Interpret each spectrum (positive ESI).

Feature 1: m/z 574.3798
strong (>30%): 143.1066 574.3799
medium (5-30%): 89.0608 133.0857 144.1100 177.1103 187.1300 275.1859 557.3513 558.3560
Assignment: The ion is C26H56NO12+. This scan alone may not settle the call. Confidence 0.94. Retention time: 4.4 min.
Peak assignments: 574.3799: C26H56NO12+ precursor; 557.3513: C26H53O12+ (NH3 lost); 275.1859: C14H27O5+; 143.1066: C8H15O2+

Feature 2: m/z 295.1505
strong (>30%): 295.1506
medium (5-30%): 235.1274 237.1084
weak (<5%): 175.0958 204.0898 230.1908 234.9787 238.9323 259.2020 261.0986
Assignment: Best ion formula, uncertain: C14H24NaO5+. This scan alone may not settle the call. Retention time: 4.4 min.

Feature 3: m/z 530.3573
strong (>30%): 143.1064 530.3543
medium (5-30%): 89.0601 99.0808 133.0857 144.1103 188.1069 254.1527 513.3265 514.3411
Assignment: [M+NH4]+ of C24H48O11; best candidate, uncertain: CCCCCC(=O)OCCOCCOCCOCCOCCOCCOCCOCCOCCO. Confidence 0.66. Retention time: 4.4 min.
Candidates for C24H48O11 [M+NH4]+, with the chance of each: CCCCCC(=O)OCCOCCOCCOCCOCCOCCOCCOCCOCCO, p=0.66; something else, p=0.34
Peak assignments: 530.3543: C24H52NO11+ precursor; 513.3265: C24H49O11+ (NH3 lost); 254.1527: C17H20NO+; 188.1069: C12H14NO+; 143.1064: C8H15O2+; 99.0808: C6H11O+; 89.0601: C4H9O2+

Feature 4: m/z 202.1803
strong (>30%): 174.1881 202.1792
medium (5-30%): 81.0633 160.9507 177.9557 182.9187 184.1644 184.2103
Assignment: The ion is C11H24NO2+. Retention time: 4.4 min.

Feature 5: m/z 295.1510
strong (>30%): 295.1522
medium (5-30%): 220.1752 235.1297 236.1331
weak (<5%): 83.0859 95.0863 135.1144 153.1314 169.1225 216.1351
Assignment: Best ion formula, uncertain: C14H24NaO5+. Confidence 0.68. Retention time: 4.4 min.
Candidates for C14H24O5 [M+Na]+, with the chance of each: CC(=O)OC1CC(C(C)(C)O)C(OC(C)=O)CC1C, p=0.14; something else, p=0.86
Peak assignments: 295.1522: C14H24NaO5+ precursor; 235.1297: C12H20NaO3+ (C2H4O2 lost); 169.1225: C10H17O2+ (C4H7NaO3 lost); 95.0863: C7H11+; 83.0859: C6H11+

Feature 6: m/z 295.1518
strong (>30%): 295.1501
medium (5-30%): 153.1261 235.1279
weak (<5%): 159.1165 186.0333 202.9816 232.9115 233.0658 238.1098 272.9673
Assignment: The ion is C14H24NaO5+. This scan alone may not settle the call. Retention time: 4.4 min.

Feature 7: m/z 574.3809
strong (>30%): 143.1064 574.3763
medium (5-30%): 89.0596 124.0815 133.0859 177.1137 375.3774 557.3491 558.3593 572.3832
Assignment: Best ion formula, uncertain: C26H56NO12+. Confidence 0.83. Retention time: 4.4 min.
Peak assignments: 574.3763: C26H56NO12+ precursor; 557.3491: C26H53O12+ (NH3 lost); 143.1064: C8H15O2+; 89.0596: C4H9O2+

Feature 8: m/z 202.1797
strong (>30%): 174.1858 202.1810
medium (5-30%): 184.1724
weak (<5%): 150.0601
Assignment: C11H24NO2+; most likely C11H23NO2 as [M+H]+. No structure assigned. Confidence 0.73. Retention time: 4.4 min.
Peak assignments: 202.1810: C11H24NO2+ precursor; 174.1858: C10H24NO+ (CO lost)

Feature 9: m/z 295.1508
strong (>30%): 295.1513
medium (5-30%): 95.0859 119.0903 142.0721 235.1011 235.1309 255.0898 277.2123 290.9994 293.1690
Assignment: The ion is C14H24NaO5+. This scan alone may not settle the call. Retention time: 4.4 min.

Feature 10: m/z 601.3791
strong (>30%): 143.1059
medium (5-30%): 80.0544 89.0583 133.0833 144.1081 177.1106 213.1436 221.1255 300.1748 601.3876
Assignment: Best ion formula, uncertain: C28H57O13+. This scan alone may not settle the call. Confidence 0.81. Retention time: 4.4 min.
Peak assignments: 143.1059: C8H15O2+

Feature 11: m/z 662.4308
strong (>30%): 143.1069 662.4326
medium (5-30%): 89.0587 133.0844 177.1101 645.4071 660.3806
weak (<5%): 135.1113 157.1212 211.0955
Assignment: The ion is C30H64NO14+. This scan alone may not settle the call. Confidence 0.91. Retention time: 4.5 min.
Peak assignments: 662.4326: C30H64NO14+ precursor; 645.4071: C30H61O14+ (NH3 lost); 211.0955: C11H15O4+; 157.1212: C9H17O2+; 143.1069: C8H15O2+; 89.0587: C4H9O2+

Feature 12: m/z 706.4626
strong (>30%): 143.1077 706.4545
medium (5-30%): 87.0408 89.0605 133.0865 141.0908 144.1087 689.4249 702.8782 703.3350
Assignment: Best ion formula, uncertain: C32H68NO15+. This scan alone may not settle the call. Retention time: 4.5 min.

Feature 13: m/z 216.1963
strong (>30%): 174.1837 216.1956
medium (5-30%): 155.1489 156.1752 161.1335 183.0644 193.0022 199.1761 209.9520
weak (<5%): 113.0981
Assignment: The ion is C12H26NO2+. This scan alone may not settle the call. Retention time: 4.5 min.

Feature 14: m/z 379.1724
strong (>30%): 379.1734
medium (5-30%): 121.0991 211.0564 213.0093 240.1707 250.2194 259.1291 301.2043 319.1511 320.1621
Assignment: Best ion formula, uncertain: C18H28NaO7+. Retention time: 4.6 min.

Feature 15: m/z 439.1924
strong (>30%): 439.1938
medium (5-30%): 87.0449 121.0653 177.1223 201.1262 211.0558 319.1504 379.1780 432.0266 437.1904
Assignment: Best ion formula, uncertain: C20H32NaO9+. This scan alone may not settle the call. Retention time: 4.6 min.

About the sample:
Species: Homo sapiens
MS platform: maXis impact HD
This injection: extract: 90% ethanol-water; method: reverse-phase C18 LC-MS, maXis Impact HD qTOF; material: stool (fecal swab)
Title: American Gut Phase 1 - Metabolomics
